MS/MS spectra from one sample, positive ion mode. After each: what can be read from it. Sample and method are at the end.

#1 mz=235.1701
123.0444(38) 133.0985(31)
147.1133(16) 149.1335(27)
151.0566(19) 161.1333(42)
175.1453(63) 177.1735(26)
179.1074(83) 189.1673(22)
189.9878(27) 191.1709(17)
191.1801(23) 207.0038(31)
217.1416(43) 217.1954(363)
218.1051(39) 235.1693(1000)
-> Likely formula C15H22O2 ([M+H]+, ion C15H23O2+). Eluted at 20.2 min.

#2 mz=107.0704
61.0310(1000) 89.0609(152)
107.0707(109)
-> Likely formula C4H10O3 ([M+H]+, ion C4H11O3+). Much of the strong signal is not assigned to this ion. Eluted at 20.2 min.

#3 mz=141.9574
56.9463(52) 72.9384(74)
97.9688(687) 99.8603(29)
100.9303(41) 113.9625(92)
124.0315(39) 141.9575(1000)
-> Reads as inorganic or metal-containing ion. Eluted at 20.3 min.

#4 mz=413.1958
69.0363(86) 85.0299(53)
105.0284(71) 107.0935(48)
111.0428(79) 115.0747(177)(C6H11O2+)
117.0691(50)(C9H9+) 119.0854(887)(C9H11+)
129.0531(145) 133.0654(998)(C9H9O+)
135.0820(124) 145.0438(125)
151.0749(231)(C9H11O2+) 197.0759(65)
205.0931(50) 205.1052(50)
215.1017(68) 219.1602(51)
227.1057(52)(C15H15O2+) 261.0974(56)
261.1115(93)(C15H17O4+) 279.1259(1000)
307.1649(177) 309.1637(61)
323.1637(62)(C21H23O3+ (loss of C3H6O3)) 325.0076(63)
325.1106(83) 325.1323(63)
325.1756(73) 325.2175(83)(C22H29O2+ (loss of C2O4))
331.1093(53) 339.1344(64)
349.2401(173) 367.1523(83)(C22H23O5+ (loss of C2H6O))
369.2065(111)(C23H29O4+ (loss of CO2)) 395.2440(207)
-> Likely formula C24H28O6 ([M+H]+, ion C24H29O6+). This scan alone may not settle the call. Eluted at 21.0 min.

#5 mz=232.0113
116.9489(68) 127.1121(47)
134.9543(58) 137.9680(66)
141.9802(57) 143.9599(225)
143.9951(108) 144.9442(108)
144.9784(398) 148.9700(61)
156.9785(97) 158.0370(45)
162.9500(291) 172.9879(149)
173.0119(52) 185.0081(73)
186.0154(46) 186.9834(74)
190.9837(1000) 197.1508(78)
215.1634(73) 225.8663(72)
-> Reads as inorganic or metal-containing ion. Eluted at 20.2 min.

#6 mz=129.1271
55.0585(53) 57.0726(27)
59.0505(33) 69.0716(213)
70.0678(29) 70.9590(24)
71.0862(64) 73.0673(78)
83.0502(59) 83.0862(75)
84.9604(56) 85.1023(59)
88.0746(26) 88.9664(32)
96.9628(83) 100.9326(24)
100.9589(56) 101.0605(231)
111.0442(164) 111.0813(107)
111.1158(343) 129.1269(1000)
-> Best ion formula, uncertain: C8H17O+. Possibly formed in the source. Eluted at 20.2 min.

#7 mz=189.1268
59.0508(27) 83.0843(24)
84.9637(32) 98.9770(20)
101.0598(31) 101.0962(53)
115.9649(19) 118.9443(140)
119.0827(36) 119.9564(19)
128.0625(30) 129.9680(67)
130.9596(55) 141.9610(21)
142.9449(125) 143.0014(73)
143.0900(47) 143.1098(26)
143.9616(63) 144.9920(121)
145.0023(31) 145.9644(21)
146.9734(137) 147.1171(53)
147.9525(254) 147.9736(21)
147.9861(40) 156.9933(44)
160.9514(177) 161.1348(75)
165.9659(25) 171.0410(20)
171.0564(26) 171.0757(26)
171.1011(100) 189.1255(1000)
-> Precursor loses C2H2O to 147.1171. Low-mass fragments fit 147.1171 C11H15+. No confident formula. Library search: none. Eluted at 20.5 min.

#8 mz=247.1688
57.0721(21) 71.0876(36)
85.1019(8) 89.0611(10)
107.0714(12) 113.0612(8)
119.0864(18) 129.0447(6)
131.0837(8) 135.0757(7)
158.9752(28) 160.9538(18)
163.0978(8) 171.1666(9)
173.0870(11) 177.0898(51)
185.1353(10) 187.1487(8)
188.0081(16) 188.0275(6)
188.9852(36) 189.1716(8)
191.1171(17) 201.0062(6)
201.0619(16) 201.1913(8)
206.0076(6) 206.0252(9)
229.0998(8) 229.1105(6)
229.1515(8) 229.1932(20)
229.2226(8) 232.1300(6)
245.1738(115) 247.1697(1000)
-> Low-mass fragments fit 119.0864 C9H11+, 85.1019 C6H13+. No confident formula. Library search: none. Eluted at 20.7 min.

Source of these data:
Sample origin: Aspergillus sydowii
Mass spectrometer: TripleTOF 5600
Material: culture supernatant
Strain: EXF-12860
Method: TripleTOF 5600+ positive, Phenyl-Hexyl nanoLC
Time: 4 days
Treatment: 5.13 M NaCl
Dataset: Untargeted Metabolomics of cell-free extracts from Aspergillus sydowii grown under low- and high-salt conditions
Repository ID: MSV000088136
